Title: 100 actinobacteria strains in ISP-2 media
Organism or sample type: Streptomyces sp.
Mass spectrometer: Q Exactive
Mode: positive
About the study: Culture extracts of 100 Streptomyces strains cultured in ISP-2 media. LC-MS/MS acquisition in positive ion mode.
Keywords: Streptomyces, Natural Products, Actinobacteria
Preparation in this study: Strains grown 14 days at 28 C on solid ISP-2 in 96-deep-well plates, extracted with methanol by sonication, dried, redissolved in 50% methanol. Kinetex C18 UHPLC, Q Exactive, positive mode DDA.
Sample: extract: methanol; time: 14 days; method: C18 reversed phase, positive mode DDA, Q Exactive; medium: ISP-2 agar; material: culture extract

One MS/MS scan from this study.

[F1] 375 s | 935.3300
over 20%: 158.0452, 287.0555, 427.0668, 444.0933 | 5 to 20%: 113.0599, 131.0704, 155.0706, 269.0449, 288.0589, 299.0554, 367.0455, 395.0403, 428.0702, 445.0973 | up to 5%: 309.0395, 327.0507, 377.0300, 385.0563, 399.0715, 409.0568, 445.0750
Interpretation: Small ions: 155.0706 C8H11O3+, 131.0704 C6H11O3+, 113.0599 C6H9O2+. No formula scored well. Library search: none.
